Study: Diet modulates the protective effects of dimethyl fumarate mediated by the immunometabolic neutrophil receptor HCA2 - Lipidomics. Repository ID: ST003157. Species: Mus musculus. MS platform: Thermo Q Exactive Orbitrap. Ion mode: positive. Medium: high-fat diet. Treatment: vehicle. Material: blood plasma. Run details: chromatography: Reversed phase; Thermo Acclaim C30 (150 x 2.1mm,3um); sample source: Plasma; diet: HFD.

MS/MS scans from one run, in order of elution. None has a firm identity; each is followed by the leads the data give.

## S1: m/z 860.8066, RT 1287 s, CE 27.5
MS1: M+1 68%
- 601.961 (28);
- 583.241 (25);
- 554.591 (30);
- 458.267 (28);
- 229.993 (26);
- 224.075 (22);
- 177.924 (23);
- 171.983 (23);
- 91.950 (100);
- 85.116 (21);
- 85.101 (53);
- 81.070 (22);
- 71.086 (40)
Best ion formula, uncertain: C55H106NO5+. A better scan would help confirm this. Some main peaks are unassigned, so the spectrum may be mixed.

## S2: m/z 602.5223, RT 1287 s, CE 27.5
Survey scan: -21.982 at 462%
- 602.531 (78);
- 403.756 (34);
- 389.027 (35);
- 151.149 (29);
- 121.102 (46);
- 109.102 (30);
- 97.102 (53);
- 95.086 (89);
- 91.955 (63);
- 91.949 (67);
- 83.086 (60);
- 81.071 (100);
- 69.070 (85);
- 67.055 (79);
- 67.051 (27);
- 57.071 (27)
Best ion formula, uncertain: C39H69O4+.

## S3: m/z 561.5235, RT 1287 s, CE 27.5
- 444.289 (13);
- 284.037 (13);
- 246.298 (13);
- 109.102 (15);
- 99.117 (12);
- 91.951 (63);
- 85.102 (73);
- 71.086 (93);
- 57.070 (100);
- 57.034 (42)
Best ion formula, uncertain: C37H69O3+. This ion alone may not settle the call. Estimated probability 0.75.
Annotated peaks: 57.034: C3H5O+; 57.070: C4H9+; 71.086: C5H11+; 85.102: C6H13+; 99.117: C7H15+; 109.102: C8H13+

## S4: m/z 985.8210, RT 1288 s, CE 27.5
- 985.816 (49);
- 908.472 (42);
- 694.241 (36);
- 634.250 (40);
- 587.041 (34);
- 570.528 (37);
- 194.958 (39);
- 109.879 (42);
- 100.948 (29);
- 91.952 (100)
Ion formula C63H110NaO6+; adduct and structure open. This ion alone may not settle the call. Some main peaks are unassigned, so the spectrum may be mixed.

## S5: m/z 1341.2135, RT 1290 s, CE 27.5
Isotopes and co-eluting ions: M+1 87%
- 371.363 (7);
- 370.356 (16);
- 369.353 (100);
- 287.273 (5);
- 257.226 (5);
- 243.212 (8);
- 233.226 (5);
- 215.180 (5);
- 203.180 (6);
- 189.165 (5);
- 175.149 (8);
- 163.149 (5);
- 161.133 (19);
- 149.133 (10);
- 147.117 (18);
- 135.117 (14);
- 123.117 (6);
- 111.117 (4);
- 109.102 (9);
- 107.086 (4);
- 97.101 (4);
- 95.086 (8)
Small ions: 161.133 C12H17+, 149.133 C11H17+, 147.117 C11H15+, 135.117 C10H15+, 123.117 C9H15+, 109.102 C8H13+, 95.086 C7H11+. No formula scored well. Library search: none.

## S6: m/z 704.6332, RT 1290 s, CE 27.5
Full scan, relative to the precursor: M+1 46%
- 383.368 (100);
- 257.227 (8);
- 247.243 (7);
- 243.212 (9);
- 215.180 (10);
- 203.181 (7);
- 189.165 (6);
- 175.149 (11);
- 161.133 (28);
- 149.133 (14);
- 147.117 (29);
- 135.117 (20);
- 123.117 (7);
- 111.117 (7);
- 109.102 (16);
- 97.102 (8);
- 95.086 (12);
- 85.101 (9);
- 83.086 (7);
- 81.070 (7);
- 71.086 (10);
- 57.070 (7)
Ion C48H82NO2+, likely [M+NH4]+ of C48H78O2; structure open. Estimated probability 0.97.
Chance of each structure for C48H78O2 [M+NH4]+: CCCCCC=CCC=CCC=CCCCCCCC(=O)OC1CCC2(C)C(=CCC3C2CCC2(C)C(C(C)C=CC(C)C(C)C)CCC32)C1: 0.11; CCC=CCC=CCC=CCC=CCCCCCC(=O)OC1CCC2(C)C(=CCC3C2CCC2(C)C(C(C)CCC(CC)C(C)C)CCC32)C1: 0.04; something else: 0.85
Annotated peaks: 57.070: C4H9+; 71.086: C5H11+; 81.070: C6H9+; 83.086: C6H11+; 85.101: C6H13+; 95.086: C7H11+; 97.102: C7H13+; 109.102: C8H13+; 111.117: C8H15+; 123.117: C9H15+; 135.117: C10H15+; 147.117: C11H15+; 149.133: C11H17+; 161.133: C12H17+; 175.149: C13H19+; 189.165: C14H21+; 203.181: C15H23+; 215.180: C16H23+; 243.212: C18H27+; 247.243: C18H31+; 257.227: C19H29+; 383.368: C28H47+

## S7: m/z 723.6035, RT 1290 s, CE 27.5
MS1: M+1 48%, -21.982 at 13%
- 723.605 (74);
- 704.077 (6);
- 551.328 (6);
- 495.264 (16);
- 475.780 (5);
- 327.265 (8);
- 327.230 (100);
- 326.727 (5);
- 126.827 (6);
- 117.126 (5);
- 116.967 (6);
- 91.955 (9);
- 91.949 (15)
[M+Na]+ of C49H80O2; probably SE 29:1/20:4, CCC=CCC=CCC=CCC=CCCCCCCC(=O)OC1CCC2(C)C(=CCC3C2CCC2(C)C(C(C)CCC(CC)C(C)C)CCC32)C1 or a near isomer. Estimated probability 0.71.
Chance of each structure for C49H80O2 [M+Na]+: SE 29:1/20:4, CCC=CCC=CCC=CCC=CCCCCCCC(=O)OC1CCC2(C)C(=CCC3C2CCC2(C)C(C(C)CCC(CC)C(C)C)CCC32)C1: 0.71; something else: 0.29
Annotated peaks: 327.230: C20H32NaO2+; 327.265: C21H36NaO+; 723.605: C49H80NaO2+ precursor

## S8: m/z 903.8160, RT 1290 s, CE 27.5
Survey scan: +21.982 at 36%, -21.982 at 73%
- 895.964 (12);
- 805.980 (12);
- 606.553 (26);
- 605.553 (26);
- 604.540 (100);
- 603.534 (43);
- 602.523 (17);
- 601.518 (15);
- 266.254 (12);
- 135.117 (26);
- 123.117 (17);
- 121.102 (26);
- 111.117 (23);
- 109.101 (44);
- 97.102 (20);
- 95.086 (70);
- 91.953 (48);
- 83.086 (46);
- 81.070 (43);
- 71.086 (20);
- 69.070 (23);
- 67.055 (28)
Best ion formula, uncertain: C57H108NO6+.

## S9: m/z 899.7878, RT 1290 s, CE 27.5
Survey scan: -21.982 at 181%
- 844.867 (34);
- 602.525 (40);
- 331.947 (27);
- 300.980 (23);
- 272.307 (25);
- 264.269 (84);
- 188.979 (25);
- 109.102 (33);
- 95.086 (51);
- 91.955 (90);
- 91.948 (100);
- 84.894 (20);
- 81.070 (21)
Ion formula C57H104NO6+; adduct and structure open. The selected precursor is its M+1 isotope peak.

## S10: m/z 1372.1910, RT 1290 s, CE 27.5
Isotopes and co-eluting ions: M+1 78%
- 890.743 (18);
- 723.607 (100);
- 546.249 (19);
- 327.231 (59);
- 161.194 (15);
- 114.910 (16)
Best ion formula, uncertain: C94H156NaO4+. This ion alone may not settle the call. Some main peaks are unassigned, so the spectrum may be mixed.

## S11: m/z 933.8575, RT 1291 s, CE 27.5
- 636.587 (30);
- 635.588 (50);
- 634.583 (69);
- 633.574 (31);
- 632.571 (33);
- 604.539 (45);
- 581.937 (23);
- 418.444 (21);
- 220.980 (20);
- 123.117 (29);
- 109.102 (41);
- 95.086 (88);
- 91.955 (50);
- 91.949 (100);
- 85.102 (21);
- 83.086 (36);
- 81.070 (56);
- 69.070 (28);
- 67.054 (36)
Ion formula C58H113N2O6+; adduct and structure open. This ion alone may not settle the call. Estimated probability 0.92.
Annotated peaks: 67.054: C5H7+; 69.070: C5H9+; 81.070: C6H9+; 83.086: C6H11+; 85.102: C6H13+; 95.086: C7H11+; 109.102: C8H13+; 123.117: C9H15+; 418.444: C29H56N+; 633.574: C40H75NO4+•; 634.583: C40H76NO4+

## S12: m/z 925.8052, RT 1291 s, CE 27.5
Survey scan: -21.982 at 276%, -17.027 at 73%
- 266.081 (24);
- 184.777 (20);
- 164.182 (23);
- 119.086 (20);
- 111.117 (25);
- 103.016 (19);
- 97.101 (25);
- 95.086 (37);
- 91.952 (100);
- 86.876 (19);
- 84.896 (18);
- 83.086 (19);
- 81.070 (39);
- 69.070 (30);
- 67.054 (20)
Best ion formula, uncertain: C59H106NO6+. The selected precursor is its M+1 isotope peak. Estimated probability 0.61.

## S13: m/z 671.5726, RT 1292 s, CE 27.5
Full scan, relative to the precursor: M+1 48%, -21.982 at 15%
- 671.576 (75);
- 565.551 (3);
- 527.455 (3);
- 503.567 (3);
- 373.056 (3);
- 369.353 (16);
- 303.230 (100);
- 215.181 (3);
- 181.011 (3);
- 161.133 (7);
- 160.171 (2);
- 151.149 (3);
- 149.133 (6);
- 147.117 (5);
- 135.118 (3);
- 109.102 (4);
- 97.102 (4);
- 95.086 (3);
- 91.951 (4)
Tentatively the lipid CE 18:2 (C45H76O2, [M+Na]+). Estimated probability 0.57.
Annotated peaks: 109.102: C8H13+; 147.117: C11H15+; 149.133: C11H17+; 161.133: C12H17+; 303.230: C18H32NaO2+; 671.576: C45H76NaO2+ precursor

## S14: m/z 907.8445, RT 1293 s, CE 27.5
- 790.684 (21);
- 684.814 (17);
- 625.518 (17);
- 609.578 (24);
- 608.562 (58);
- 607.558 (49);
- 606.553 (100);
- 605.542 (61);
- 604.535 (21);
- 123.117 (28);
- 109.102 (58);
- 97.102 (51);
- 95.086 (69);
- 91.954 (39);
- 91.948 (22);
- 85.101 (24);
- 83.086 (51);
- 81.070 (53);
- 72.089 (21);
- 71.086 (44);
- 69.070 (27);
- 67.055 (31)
Best ion formula, uncertain: C56H111N2O6+. This ion alone may not settle the call. Estimated probability 0.88.
Annotated peaks: 67.055: C5H7+; 69.070: C5H9+; 71.086: C5H11+; 81.070: C6H9+; 83.086: C6H11+; 85.101: C6H13+; 95.086: C7H11+; 97.102: C7H13+; 109.102: C8H13+; 123.117: C9H15+; 605.542: C38H71NO4+•; 608.562: C38H74NO4+; 625.518: C36H69N2O6+

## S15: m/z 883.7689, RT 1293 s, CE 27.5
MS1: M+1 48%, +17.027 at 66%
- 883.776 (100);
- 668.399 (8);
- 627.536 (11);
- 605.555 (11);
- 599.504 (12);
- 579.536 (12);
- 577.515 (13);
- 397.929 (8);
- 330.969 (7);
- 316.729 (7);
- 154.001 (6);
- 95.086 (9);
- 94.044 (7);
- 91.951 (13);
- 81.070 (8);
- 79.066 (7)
Ion C55H104NaO6+, likely [M+Na]+ of C55H104O6; structure open. A better scan would help confirm this. Estimated probability 0.88.
Annotated peaks: 81.070: C6H9+; 95.086: C7H11+; 577.515: C35H70NaO4+; 599.504: C37H68NaO4+; 605.555: C39H73O4+; 627.536: C39H72NaO4+; 883.776: C55H104NaO6+ precursor

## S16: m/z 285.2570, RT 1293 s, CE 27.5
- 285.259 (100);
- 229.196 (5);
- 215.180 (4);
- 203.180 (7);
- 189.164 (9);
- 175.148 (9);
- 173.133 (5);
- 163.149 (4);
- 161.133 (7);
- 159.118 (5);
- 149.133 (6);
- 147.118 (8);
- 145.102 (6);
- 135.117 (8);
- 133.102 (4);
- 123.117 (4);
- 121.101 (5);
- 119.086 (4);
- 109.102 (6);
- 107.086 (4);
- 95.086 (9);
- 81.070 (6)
[M+H-2H2O]+ of C21H36O2; best candidate, uncertain: pregnanediol, CC(O)C1CCC2C3CCC4CC(O)CCC4(C)C3CCC12C. Estimated probability 0.52.
Chance of each structure for C21H36O2 [M+H-2H2O]+: pregnanediol, CC(O)C1CCC2C3CCC4CC(O)CCC4(C)C3CCC12C: 0.52; something else: 0.48
Annotated peaks: 81.070: C6H9+; 95.086: C7H11+; 107.086: C8H11+; 109.102: C8H13+; 119.086: C9H11+; 121.101: C9H13+; 123.117: C9H15+; 133.102: C10H13+; 135.117: C10H15+; 145.102: C11H13+; 147.118: C11H15+; 149.133: C11H17+; 159.118: C12H15+; 161.133: C12H17+; 163.149: C12H19+; 173.133: C13H17+; 175.148: C13H19+; 189.164: C14H21+; 203.180: C15H23+; 215.180: C16H23+; 229.196: C17H25+; 285.259: C21H33+ precursor

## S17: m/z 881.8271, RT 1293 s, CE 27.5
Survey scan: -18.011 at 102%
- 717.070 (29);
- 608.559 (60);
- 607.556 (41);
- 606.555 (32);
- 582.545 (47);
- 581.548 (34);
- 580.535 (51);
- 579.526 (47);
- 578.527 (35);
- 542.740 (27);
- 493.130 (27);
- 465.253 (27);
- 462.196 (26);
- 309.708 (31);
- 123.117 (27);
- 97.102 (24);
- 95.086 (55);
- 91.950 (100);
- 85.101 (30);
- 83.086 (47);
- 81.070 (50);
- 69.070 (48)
Best ion formula, uncertain: C54H109N2O6+. This ion alone may not settle the call. Estimated probability 0.71.
Annotated peaks: 69.070: C5H9+; 81.070: C6H9+; 83.086: C6H11+; 85.101: C6H13+; 95.086: C7H11+; 97.102: C7H13+; 123.117: C9H15+; 580.535: C36H70NO4+; 582.545: C36H72NO4+; 608.559: C38H74NO4+

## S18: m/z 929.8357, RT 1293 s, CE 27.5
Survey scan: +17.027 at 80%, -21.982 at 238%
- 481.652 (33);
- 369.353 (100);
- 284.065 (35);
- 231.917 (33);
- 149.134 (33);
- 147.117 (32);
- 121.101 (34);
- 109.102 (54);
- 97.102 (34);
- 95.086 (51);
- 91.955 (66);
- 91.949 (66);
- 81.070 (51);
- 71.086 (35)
Best ion formula, uncertain: C59H110NO6+.

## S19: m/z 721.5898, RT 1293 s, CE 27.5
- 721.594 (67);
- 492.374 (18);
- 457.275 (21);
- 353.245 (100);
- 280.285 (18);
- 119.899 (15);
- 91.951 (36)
Probably CE 22:5, C49H78O2, as [M+Na]+. This ion alone may not settle the call. Estimated probability 0.75.
Annotated peaks: 353.245: C22H34NaO2+; 721.594: C49H78NaO2+ precursor

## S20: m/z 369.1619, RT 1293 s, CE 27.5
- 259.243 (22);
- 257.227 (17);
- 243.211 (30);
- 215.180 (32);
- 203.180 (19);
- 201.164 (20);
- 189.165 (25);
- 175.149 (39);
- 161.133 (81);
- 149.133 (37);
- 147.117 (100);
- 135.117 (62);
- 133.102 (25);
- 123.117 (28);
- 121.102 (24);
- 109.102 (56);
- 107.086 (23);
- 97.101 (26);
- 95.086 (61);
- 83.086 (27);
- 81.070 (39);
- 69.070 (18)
Small ions: 161.133 C12H17+, 149.133 C11H17+, 147.117 C11H15+, 135.117 C10H15+, 133.102 C10H13+, 123.117 C9H15+, 121.102 C9H13+, 109.102 C8H13+, 107.086 C8H11+, 97.101 C7H13+, 95.086 C7H11+, 83.086 C6H11+, 81.070 C6H9+, 69.070 C5H9+. Ranked ion formulas (unconfirmed): C23H26ClO2+ (92% of fragment height). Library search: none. The spectrum may be mixed.

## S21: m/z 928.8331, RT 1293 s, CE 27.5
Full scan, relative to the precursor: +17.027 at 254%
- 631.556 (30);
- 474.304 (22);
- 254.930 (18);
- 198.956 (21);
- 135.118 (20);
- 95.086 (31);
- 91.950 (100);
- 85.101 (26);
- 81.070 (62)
Small ions: 135.118 C10H15+, 95.086 C7H11+, 85.101 C6H13+, 81.070 C6H9+. No formula scored well. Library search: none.

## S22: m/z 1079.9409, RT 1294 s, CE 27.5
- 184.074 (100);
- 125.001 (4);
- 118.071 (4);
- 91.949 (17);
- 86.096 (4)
Best ion formula, uncertain: C65H128N2O7P+. Estimated probability 0.71.
Annotated peaks: 86.096: C5H12N+; 125.001: C2H6O4P+; 184.074: C5H15NO4P+
